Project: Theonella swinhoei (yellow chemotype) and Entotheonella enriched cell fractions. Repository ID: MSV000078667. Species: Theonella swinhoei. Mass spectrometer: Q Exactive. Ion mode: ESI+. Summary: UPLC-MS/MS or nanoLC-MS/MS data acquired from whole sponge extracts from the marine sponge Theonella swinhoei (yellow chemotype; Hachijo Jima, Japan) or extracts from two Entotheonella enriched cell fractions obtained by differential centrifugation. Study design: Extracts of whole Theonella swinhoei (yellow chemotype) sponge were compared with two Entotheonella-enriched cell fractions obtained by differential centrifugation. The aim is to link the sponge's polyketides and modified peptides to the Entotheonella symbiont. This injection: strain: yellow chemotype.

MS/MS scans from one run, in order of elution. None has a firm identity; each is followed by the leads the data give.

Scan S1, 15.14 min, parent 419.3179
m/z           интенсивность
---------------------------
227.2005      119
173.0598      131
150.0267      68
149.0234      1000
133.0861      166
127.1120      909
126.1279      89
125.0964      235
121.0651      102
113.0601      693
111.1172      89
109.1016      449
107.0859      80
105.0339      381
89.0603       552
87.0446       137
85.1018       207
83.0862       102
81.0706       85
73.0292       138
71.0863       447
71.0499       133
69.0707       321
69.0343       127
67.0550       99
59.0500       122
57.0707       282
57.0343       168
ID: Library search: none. Formula: undetermined. By mass alone: 126.1279 C8H16N+, 111.1172 C8H15+, 89.0603 C4H9O2+, 87.0446 C4H7O2+, 85.1018 C6H13+, 83.0862 C6H11+, 81.0706 C6H9+, 73.0292 C3H5O2+, 71.0863 C5H11+, 69.0707 C5H9+, 67.0550 C5H7+, 59.0500 C3H7O+, 57.0707 C4H9+, 57.0343 C3H5O+. Commonly read as 89.0603 (polyethylene glycol unit), though other structures fit.

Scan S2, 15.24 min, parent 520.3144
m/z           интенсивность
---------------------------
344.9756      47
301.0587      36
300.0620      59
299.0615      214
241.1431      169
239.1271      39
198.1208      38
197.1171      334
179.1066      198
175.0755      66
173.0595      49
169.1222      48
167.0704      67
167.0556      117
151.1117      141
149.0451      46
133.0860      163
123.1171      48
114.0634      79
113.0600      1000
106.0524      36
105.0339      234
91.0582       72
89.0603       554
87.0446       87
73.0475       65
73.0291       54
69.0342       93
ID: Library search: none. Formula: undetermined. By mass alone: 89.0603 C4H9O2+, 87.0446 C4H7O2+, 73.0291 C3H5O2+. Commonly read as 89.0603 (polyethylene glycol unit), though other structures fit.

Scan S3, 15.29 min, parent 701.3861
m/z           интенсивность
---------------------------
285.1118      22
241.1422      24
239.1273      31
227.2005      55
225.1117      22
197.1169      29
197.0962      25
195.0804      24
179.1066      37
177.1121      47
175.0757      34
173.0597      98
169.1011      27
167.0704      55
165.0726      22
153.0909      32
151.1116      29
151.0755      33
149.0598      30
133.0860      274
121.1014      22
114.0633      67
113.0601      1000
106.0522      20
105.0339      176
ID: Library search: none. Candidate ion formulas, none certain: C39H57O11+ (score 0.25, explains 95%).
